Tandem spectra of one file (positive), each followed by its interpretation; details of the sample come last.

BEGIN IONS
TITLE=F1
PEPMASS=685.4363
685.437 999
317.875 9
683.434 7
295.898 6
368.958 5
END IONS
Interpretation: Ion formula C42H63NaO4P+; adduct and structure open. Another ion of the same compound would help confirm this. Eluted at 704 s.

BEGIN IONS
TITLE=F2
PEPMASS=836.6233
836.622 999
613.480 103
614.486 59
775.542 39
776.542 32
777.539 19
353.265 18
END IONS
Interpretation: Likely the lipid HexCer 40:2;O4 (C46H87NO10, [M+Na]+). Another ion of the same compound would help confirm this. Confidence 0.89. Eluted at 644 s.
Fragment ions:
  m/z 836.622 C46H87NNaO10+ precursor
  m/z 614.486 C37H67NaO5+•
  m/z 613.480 C37H66NaO5+

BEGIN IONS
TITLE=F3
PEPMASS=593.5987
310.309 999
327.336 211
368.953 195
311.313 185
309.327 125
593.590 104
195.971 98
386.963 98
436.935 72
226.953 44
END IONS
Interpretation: Likely CCCCCCCCCCCCCCCCCC(=O)NCCNC(=O)CCCCCCCCCCCCCCCCC or a close isomer (C38H76N2O2, [M+H]+). Likely class: Fatty Acyls. Confidence 0.74. Eluted at 716 s.
Possible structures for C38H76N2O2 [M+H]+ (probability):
  CCCCCCCCCCCCCCCCCC(=O)NCCNC(=O)CCCCCCCCCCCCCCCCC 74%
  none of these 26%
Fragment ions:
  m/z 593.590 C38H77N2O2+ precursor
  m/z 327.336 C20H43N2O+
  m/z 310.309 C20H40NO+
  m/z 309.327 C20H41N2+

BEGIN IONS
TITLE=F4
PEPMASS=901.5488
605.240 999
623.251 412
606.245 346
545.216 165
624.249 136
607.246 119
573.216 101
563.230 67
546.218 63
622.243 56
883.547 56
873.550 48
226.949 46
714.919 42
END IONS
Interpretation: [M+H]+ of C55H72N4O7; a weak lead is C=Cc1c(C)c2cc3nc(c4c5[nH]c(cc6nc(cc1[nH]2)C(C=O)=C6CC)c(C)c5C(=O)C4(O)C(=O)OC)C(CCC(=O)OCC=C(C)CCCC(C)CCCC(C)CCCC(C)C)C3C or something close to it. Likely class: Tetrapyrroles and derivatives. Confidence 0.52. Eluted at 757 s.
Possible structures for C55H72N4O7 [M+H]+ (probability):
  C=Cc1c(C)c2cc3nc(c4c5[nH]c(cc6nc(cc1[nH]2)C(C=O)=C6CC)c(C)c5C(=O)C4(O)C(=O)OC)C(CCC(=O)OCC=C(C)CCCC(C)CCCC(C)CCCC(C)C)C3C 52%
  none of these 48%
Fragment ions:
  m/z 873.550 C54H73N4O6+ (CO lost)
  m/z 623.251 C35H35N4O7+
  m/z 605.240 C35H33N4O6+
  m/z 573.216 C34H29N4O5+
  m/z 563.230 C33H31N4O5+
  m/z 545.216 C33H29N4O4+

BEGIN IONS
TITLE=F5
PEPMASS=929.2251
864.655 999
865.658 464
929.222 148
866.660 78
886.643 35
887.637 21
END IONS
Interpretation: Likely siloxane background ion. This scan alone may not settle the call. Confidence 0.93. Eluted at 683 s.

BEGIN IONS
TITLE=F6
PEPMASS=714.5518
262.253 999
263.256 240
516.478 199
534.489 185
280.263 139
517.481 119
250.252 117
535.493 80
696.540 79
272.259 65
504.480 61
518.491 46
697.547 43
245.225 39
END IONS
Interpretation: Tentatively the lipid HexCer 34:2;O3 (C40H75NO9, [M+H]+). Confidence 0.53. Eluted at 593 s.
Fragment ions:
  m/z 696.540 C40H74NO8+ (H2O lost)
  m/z 534.489 C34H64NO3+
  m/z 518.491 C34H64NO2+
  m/z 517.481 C31H65O5+
  m/z 516.478 C34H62NO2+
  m/z 280.263 C18H34NO+
  m/z 272.259 C16H34NO2+
  m/z 262.253 C18H32N+
  m/z 250.252 C17H32N+

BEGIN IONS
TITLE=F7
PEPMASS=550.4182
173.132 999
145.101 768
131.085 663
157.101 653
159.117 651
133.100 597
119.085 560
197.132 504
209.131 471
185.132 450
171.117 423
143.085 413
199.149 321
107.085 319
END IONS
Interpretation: By mass alone: 173.132 C13H17+, 171.117 C13H15+, 159.117 C12H15+, 157.101 C12H13+, 145.101 C11H13+, 143.085 C11H11+, 133.100 C10H13+, 131.085 C10H11+, 119.085 C9H11+, 107.085 C8H11+. Eluted at 644 s.

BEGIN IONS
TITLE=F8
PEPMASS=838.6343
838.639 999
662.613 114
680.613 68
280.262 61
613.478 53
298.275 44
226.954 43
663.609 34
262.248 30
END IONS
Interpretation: Best ion formula, uncertain: C46H89NNaO10+. Confidence 0.64. Eluted at 677 s.
Fragment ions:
  m/z 838.639 C46H89NNaO10+ precursor
  m/z 298.275 C18H36NO2+

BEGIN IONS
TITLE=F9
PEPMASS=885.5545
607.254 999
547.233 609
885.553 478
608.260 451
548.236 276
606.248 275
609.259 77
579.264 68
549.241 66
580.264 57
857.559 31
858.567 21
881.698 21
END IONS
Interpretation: C55H73N4O6+; most likely C55H72N4O6 as [M+H]+. No structure assigned. Likely class: Tetrapyrroles and derivatives. Confidence 0.90. Eluted at 771 s.
Possible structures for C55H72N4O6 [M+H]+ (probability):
  C=CC1=C(C)C2=NC1=CC1=NC(=C(CC)C1=CO)C=c1[nH]c3c(c1C)C(=O)C(C(=O)OC)C=3C1=NC(=C2)C(C)C1CCC(=O)OCC=C(C)CCCC(C)CCCC(C)CCCC(C)C 30%
  C=CC1=C(C)C2=NC1=CC1=NC(=CC3=NC4=C(C5=NC(=C2)C(C)C5CCC(=O)OCC=C(C)CCCC(C)CCCC(C)CCCC(C)C)C(O)(C(=O)OC)C(=O)C4=C3C)C(CC)=C1C 7%
  C=CC1=C2C=C3N=C(C=c4[nH]c5c(c4C)C(=O)C(C(=O)OC)C=5C4=NC(=CC(=N2)C1=CO)C(C)C4CCC(=O)OCC=C(C)CCCC(C)CCCC(C)CCCC(C)C)C(CC)=C3C 4%
  none of these 59%
Fragment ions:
  m/z 885.553 C55H73N4O6+ precursor
  m/z 607.254 C35H35N4O6+
  m/z 606.248 C35H34N4O6+•
  m/z 580.264 C36H38NO6+
  m/z 547.233 C33H31N4O4+

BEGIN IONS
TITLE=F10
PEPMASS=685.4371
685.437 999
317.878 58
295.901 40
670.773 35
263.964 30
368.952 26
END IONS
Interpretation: Ion formula C42H63NaO4P+; adduct and structure open. Another ion of the same compound would help confirm this. Eluted at 702 s.

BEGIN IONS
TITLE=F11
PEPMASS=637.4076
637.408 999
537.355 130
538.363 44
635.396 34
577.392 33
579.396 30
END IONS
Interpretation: Best ion formula, uncertain: C37H58NaO7+. Confidence 0.64. Eluted at 491 s.
Possible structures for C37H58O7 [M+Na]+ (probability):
  CC=C(C)C(=O)OC1CC(C)(C)CC2C3=CCC4C5(C)CCC(O)C(C)(C)C5CCC4(C)C3(C)C(O)C(OC(C)=O)C12CO 7%
  CC=C(C)C(=O)OC1C(OC(C)=O)C(C)(C)CC2C3=CCC4C5(C)CCC(O)C(C)(C)C5CCC4(C)C3(C)CC(O)C21CO (in silico) 6%
  CC=C(C)C(=O)OC1C(OC(C)=O)C2(CO)C(O)CC3(C)C(=CCC4C5(C)CCC(O)C(C)(C)C5CCC43C)C2CC1(C)C 5%
  CC=C(C)C(=O)OC1CC(C)(C)CC2C3=CCC4C5(C)CCC(O)C(C)(C)C5CCC4(C)C3(C)C(OC(C)=O)C(O)C12CO 5%
  CC=C(C)C(=O)OC1C(O)C2(COC(C)=O)C(O)CC3(C)C(=CCC4C5(C)CCC(O)C(C)(C)C5CCC43C)C2CC1(C)C 3%
  none of these 74%
Fragment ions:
  m/z 637.408 C37H58NaO7+ precursor
  m/z 579.396 C35H56NaO5+ (C2H2O2 lost)

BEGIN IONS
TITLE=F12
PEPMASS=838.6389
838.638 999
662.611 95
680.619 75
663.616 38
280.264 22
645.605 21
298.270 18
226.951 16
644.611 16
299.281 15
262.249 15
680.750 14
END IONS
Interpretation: Tentatively the lipid HexCer 40:1;O4 (C46H89NO10, [M+Na]+). Another ion of the same compound would help confirm this. Confidence 0.56. Eluted at 678 s.
Fragment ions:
  m/z 838.638 C46H89NNaO10+ precursor
  m/z 662.611 C42H80NO4+
  m/z 280.264 C18H34NO+
  m/z 262.249 C16H33NNa+

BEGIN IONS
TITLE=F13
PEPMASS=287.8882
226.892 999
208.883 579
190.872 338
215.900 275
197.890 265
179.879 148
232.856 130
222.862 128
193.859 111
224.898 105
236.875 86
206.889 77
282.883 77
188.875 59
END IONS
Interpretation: Likely inorganic or metal-containing ion. Confidence 0.80. Eluted at 800 s.

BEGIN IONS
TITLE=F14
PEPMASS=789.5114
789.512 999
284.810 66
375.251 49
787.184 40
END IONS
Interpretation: Best ion formula, uncertain: C45H73O11+. This scan alone may not settle the call. Eluted at 628 s.

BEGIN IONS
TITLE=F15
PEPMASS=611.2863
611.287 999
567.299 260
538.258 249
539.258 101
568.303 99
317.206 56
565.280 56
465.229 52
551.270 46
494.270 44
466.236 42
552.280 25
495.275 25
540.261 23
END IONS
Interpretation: C35H39N4O6+; most likely C35H38N4O6 as [M+H]+. No structure assigned. Eluted at 437 s.

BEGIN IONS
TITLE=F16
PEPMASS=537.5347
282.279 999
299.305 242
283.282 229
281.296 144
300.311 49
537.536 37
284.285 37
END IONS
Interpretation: [M+H]+ of C34H68N2O2; a weak lead is N-[2-(hexadecanoylamino)ethyl]hexadecanamide, CCCCCCCCCCCCCCCC(=O)NCCNC(=O)CCCCCCCCCCCCCCC or something close to it. Likely class: Fatty Acyls. Confidence 0.68. Eluted at 718 s.
Possible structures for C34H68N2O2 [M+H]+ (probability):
  N-[2-(hexadecanoylamino)ethyl]hexadecanamide, CCCCCCCCCCCCCCCC(=O)NCCNC(=O)CCCCCCCCCCCCCCC 68%
  none of these 32%
Fragment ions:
  m/z 537.536 C34H69N2O2+ precursor
  m/z 299.305 C18H39N2O+
  m/z 282.279 C18H36NO+
  m/z 281.296 C18H37N2+

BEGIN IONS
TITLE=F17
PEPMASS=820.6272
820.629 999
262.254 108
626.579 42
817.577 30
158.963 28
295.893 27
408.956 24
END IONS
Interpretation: Best ion formula, uncertain: C46H87NNaO9+. This scan alone may not settle the call. Eluted at 699 s.

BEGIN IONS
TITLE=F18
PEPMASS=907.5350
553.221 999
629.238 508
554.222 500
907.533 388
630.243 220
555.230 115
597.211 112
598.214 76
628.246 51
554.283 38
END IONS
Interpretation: Best ion formula, uncertain: C55H72N4NaO6+. Confidence 0.51. Eluted at 770 s.
Possible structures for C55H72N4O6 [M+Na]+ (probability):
  Pheophytin-b, C=Cc1c(C)c2cc3nc(c4c5[nH]c(cc6nc(cc1[nH]2)C(C=O)=C6CC)c(C)c5C(=O)C4C(=O)OC)C(CCC(=O)OCC=C(C)CCCC(C)CCCC(C)CCCC(C)C)C3C 13%
  none of these 87%
Fragment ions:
  m/z 907.533 C55H72N4NaO6+ precursor
  m/z 628.246 C38H34N3O6+
  m/z 598.214 C36H33NNaO6+
  m/z 597.211 C34H30N4NaO5+
  m/z 555.230 C36H31N2O4+
  m/z 554.222 C30H33N3NaO6+

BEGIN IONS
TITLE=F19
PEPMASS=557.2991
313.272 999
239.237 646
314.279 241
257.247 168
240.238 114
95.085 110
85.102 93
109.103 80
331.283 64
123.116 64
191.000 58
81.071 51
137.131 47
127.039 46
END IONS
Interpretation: Tentatively the lipid SQMG 16:0 (C25H48O11S, [M+H]+). Confidence 0.66. Eluted at 414 s.
Fragment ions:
  m/z 331.283 C19H39O4+
  m/z 313.272 C19H37O3+
  m/z 257.247 C16H33O2+
  m/z 239.237 C16H31O+
  m/z 191.000 C6H7O5S+
  m/z 137.131 C10H17+
  m/z 127.039 C6H7O3+
  m/z 123.116 C9H15+
  m/z 95.085 C7H11+
  m/z 85.102 C6H13+

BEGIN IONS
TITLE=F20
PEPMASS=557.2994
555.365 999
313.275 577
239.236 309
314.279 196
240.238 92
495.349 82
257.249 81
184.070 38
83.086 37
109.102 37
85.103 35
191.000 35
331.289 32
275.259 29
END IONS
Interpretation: Best ion formula, uncertain: C25H48O11P+. The selected precursor is its M+2 isotope peak. Confidence 0.62. Eluted at 407 s.

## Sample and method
Source given for the study: food metagenome
MS platform: maXis
Extract: ethanol
Method: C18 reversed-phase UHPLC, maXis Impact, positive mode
Material: Pu'er tea
Data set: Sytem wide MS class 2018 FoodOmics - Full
